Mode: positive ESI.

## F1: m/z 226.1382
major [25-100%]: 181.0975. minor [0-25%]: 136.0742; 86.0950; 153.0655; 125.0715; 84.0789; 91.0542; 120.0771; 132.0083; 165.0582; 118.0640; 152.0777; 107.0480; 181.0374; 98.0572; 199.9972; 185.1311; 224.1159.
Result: Low-mass fragments fit 91.0542 C7H7+, 86.0950 C5H12N+. Formula: undetermined. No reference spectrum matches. RT = 125 s

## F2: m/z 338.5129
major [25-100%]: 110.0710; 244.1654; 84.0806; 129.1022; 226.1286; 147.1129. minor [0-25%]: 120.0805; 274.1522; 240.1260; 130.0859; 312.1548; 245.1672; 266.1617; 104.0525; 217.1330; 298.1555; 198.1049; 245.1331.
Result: Low-mass fragments fit 120.0805 C8H10N+, 84.0806 C5H10N+. Possible markers: 120.0805 (phenylalanine immonium), 84.0806 (lysine or pipecolate immonium). Formula: undetermined. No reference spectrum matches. RT = 129 s

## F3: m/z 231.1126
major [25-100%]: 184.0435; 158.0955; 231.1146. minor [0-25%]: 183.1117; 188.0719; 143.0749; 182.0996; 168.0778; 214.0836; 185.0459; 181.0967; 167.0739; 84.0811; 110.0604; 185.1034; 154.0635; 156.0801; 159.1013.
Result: Ion formula C13H15N2O2+; adduct and structure open. This scan alone may not settle the call. RT = 131 s

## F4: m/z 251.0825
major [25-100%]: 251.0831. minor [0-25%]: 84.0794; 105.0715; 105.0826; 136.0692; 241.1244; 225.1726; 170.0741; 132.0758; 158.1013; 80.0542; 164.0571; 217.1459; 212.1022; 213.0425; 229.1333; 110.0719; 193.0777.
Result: Ion formula C10H16N2NaO2S+; adduct and structure open. This ion alone may not settle the call. RT = 127 s

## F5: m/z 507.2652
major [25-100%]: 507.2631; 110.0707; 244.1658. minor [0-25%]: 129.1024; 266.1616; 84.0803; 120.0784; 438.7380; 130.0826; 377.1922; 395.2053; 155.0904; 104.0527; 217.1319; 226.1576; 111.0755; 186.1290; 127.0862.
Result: Low-mass fragments fit 129.1024 C6H13N2O+, 84.0803 C5H10N+. Possible markers: 84.0803 (lysine or pipecolate immonium). Formula: undetermined. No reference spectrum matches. RT = 131 s

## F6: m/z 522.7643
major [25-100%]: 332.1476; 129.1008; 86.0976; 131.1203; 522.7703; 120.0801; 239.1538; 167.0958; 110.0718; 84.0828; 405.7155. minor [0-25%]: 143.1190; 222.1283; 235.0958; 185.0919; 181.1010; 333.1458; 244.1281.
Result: Low-mass fragments fit 120.0801 C8H10N+. Possible markers: 120.0801 (phenylalanine immonium). Formula: undetermined. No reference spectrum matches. RT = 126 s

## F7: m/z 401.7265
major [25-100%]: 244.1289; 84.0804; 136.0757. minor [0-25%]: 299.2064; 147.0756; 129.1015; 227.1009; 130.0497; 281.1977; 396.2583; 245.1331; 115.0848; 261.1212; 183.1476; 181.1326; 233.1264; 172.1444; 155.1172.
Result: Low-mass fragments fit 147.0756 C5H11N2O3+, 130.0497 C5H8NO3+, 84.0804 C5H10N+. Possible markers: 84.0804 (lysine or pipecolate immonium). Formula: undetermined. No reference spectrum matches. RT = 130 s

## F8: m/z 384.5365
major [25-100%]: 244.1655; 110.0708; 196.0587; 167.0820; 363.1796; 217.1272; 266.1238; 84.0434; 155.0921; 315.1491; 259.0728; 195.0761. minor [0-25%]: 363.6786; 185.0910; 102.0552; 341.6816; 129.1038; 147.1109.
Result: Low-mass fragments fit 102.0552 C4H8NO2+. Formula: undetermined. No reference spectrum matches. RT = 130 s

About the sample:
Study organism: Homo sapiens
Instrument: maXis
Medium: reinforced clostridial medium
Material: culture supernatant
Setting: anaerobic
Method: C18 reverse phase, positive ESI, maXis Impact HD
Strain: Propionibacterium acnes HL005PA2
Extract: SPE, 100% methanol elution
Title: HMP cultures full set
MassIVE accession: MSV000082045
